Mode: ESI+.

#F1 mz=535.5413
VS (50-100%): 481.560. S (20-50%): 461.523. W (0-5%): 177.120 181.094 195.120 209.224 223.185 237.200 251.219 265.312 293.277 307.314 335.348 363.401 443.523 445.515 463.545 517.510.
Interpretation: Likely inorganic or metal-containing ion. A better scan would help confirm this. (p = 0.78). Observed at 4052 s.

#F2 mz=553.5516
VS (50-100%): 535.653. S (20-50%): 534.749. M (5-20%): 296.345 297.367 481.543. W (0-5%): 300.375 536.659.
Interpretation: Likely inorganic or metal-containing ion. (p = 0.80). Observed at 4052 s.

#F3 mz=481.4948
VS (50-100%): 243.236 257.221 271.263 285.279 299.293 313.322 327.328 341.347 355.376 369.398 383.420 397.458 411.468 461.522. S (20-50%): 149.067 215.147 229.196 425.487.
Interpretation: Tentative composition C32H65O2+. A better scan would help confirm this. Some main peaks are unassigned, so the spectrum may be mixed. Observed at 4053 s.

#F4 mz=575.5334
VS (50-100%): 95.085 [C7H11+] 575.536 [C36H72NaO3+ (precursor)]. S (20-50%): 97.101 [C7H13+] 109.101 [C8H13+] 121.101 [C9H13+] 135.116 [C10H15+]. M (5-20%): 93.069 [C7H9+] 107.085 [C8H11+] 111.116 [C8H15+] 123.116 [C9H15+] 137.132 [C10H17+] 149.132 [C11H17+] 163.149. W (0-5%): 111.080 [C7H11O+] 151.148 [C11H19+] 153.127 [C10H17O+] 237.221 [C16H29O+] 268.298.
Interpretation: Tentative composition C36H72NaO3+. This ion alone may not settle the call. (p = 0.63). Observed at 4053 s.

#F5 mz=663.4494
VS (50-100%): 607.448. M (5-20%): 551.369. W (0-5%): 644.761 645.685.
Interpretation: Ion formula C42H64O4P+; adduct and structure open. A better scan would help confirm this. Some main peaks are unassigned, so the spectrum may be mixed. Observed at 4060 s.

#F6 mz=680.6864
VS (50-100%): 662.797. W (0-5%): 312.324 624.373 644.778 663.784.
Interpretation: Ion formula C44H90NO3+; adduct and structure open. A better scan would help confirm this. Some main peaks are unassigned, so the spectrum may be mixed. Observed at 4061 s.

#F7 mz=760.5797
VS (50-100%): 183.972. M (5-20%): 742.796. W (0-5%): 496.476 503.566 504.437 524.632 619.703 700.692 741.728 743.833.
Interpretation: Tentative composition C42H83NO8P+. A better scan would help confirm this. Some main peaks are unassigned, so the spectrum may be mixed. Observed at 4064 s.

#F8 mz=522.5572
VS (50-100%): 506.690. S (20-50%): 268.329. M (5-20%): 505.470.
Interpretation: Tentative composition C35H72NO+. A better scan would help confirm this. Observed at 4065 s.

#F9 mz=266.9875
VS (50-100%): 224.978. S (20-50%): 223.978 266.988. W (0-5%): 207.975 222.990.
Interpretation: Likely inorganic or metal-containing ion. (p = 0.80). Observed at 4066 s.

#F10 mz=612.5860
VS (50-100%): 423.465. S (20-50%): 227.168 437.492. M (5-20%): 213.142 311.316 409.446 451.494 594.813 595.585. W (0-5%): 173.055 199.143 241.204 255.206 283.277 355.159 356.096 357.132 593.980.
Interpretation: Tentative composition C38H78NO4+. A better scan would help confirm this. Observed at 4087 s.

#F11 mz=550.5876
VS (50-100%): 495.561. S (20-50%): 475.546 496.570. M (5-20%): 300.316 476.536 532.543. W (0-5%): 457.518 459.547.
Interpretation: Likely inorganic or metal-containing ion. (p = 0.80). Observed at 4095 s.

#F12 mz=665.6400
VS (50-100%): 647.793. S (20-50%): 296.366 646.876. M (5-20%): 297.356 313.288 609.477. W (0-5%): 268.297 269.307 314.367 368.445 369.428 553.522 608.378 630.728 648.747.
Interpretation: Tentative composition C43H85O4+. A better scan would help confirm this. Some main peaks are unassigned, so the spectrum may be mixed. Observed at 4099 s.

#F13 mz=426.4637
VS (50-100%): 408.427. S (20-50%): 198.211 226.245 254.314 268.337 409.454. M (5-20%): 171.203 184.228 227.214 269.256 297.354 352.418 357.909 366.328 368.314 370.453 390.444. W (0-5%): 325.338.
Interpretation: Ion formula C28H60NO+; adduct and structure open. A better scan would help confirm this. Some main peaks are unassigned, so the spectrum may be mixed. Observed at 4102 s.

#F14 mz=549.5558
VS (50-100%): 549.559 [C37H73O2+ (precursor)]. S (20-50%): 495.512 [C33H67O2+]. M (5-20%): 95.085 [C7H11+]. W (0-5%): 97.101 [C7H13+] 109.101 [C8H13+] 111.116 [C8H15+] 123.116 [C9H15+] 135.117 [C10H15+] 139.111 [C9H15O+] 149.132 [C11H17+] 151.148 153.127 [C10H17O+] 163.148 [C12H19+] 167.142 [C11H19O+] 177.163 195.174 475.485 [C33H63O+] 477.502.
Interpretation: Tentative composition C37H73O2+. (p = 0.78). Observed at 4102 s.

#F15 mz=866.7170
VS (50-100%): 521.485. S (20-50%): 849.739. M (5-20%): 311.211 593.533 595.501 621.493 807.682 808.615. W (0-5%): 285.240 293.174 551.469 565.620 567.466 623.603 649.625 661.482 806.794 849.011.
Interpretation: Ion formula C55H96NO6+; adduct and structure open. Observed at 4112 s.

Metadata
Sample origin: Homo sapiens
Mass spectrometer: LTQ Orbitrap Velos
Treatment: MERS-CoV delta35 mutant infection
Material: Calu-3 2B4 cells
Method: lipidomics, positive mode
Time: 12 hours
Title: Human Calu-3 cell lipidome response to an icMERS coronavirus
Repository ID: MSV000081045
